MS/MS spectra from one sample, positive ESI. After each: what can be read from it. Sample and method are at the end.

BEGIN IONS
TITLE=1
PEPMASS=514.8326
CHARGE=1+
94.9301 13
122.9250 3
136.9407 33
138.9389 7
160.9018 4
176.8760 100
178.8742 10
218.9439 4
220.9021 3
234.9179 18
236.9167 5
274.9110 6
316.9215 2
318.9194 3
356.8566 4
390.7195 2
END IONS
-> Reads as inorganic or metal-containing ion. Confidence 0.80. RT 429 s. CE 35.

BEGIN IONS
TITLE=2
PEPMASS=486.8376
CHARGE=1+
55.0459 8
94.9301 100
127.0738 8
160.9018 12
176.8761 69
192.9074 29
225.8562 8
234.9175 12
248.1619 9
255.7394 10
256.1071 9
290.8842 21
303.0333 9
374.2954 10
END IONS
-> Reads as inorganic or metal-containing ion. Confidence 0.80. RT 429 s. CE 35.

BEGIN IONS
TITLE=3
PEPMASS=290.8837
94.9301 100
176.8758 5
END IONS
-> Reads as inorganic or metal-containing ion. Confidence 0.80. RT 430 s. CE 35.

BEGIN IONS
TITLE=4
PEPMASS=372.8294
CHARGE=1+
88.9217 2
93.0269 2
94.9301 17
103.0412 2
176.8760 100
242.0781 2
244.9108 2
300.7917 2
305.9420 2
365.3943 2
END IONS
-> Reads as inorganic or metal-containing ion. Confidence 0.65. RT 430 s. CE 35.

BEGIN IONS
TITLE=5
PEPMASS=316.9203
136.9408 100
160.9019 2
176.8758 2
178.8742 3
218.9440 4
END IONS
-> Reads as inorganic or metal-containing ion. Confidence 0.80. RT 430 s. CE 35.

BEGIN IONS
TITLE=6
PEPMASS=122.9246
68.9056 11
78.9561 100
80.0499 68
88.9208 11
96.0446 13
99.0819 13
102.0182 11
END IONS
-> Unknown. RT 430 s. CE 35.

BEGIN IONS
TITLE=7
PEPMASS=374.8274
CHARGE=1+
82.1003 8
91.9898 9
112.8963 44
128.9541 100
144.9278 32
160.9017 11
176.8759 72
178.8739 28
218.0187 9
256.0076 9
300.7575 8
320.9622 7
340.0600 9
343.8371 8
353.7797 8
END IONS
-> Reads as inorganic or metal-containing ion. Confidence 0.65. The spectrum may be mixed. RT 430 s. CE 35.

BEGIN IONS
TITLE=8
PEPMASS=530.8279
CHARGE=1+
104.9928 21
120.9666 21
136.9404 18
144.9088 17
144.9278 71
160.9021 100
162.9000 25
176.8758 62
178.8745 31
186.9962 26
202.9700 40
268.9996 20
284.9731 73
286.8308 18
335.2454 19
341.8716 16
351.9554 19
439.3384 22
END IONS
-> Reads as inorganic or metal-containing ion. Confidence 0.80. RT 430 s. CE 35.

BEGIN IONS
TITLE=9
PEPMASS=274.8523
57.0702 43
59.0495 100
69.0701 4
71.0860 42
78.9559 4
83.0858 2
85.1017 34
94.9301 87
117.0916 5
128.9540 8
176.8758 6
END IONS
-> No confident match or formula. The spectrum may be mixed. RT 431 s. CE 35.

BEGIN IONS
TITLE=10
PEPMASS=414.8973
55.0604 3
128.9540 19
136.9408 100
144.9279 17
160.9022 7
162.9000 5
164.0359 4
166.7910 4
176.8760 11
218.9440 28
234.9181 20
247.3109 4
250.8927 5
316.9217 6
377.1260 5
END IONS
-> Reads as inorganic or metal-containing ion. Confidence 0.80. RT 431 s. CE 35.

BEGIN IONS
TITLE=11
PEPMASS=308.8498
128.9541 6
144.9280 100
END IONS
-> Reads as inorganic or metal-containing ion. This scan alone may not settle the call. Confidence 0.78. The spectrum may be mixed. RT 431 s. CE 35.

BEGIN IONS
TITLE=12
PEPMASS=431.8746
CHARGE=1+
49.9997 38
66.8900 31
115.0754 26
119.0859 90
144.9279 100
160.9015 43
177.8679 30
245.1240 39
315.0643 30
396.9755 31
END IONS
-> Reads as inorganic or metal-containing ion. This scan alone may not settle the call. Confidence 0.78. RT 431 s. CE 35.

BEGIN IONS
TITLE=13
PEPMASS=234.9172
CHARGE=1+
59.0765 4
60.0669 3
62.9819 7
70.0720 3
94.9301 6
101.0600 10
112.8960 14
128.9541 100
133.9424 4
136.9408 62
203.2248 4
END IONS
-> Reads as inorganic or metal-containing ion. Confidence 0.80. RT 431 s. CE 35.

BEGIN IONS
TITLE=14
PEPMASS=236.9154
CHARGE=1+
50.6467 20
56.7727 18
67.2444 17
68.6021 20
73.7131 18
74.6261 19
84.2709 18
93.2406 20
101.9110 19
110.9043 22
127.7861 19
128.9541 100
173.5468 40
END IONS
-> Reads as inorganic or metal-containing ion. This scan alone may not settle the call. Confidence 0.78. RT 432 s. CE 35.

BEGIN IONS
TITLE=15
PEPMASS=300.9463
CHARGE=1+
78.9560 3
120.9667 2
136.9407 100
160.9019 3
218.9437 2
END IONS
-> Reads as salt cluster ion (C6H9O6Na2K2+). Confidence 0.97. RT 432 s. CE 35.

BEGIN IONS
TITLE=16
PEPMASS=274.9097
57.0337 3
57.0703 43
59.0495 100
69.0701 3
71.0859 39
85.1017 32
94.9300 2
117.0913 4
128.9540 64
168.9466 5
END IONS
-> No confident match or formula. The spectrum may be mixed. RT 432 s. CE 35.

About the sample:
Species: Vibrio cholerae
Mass spectrometer: Thermo Fusion Orbitrap
Study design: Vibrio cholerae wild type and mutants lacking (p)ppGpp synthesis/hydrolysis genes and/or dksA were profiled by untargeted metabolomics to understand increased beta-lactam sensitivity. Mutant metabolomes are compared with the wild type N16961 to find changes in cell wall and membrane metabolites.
Method: hilic pos
Strain: N16961 background
Material: bacterial cells
This injection: sample source: Bacterial origin; factor: mutanat
Project: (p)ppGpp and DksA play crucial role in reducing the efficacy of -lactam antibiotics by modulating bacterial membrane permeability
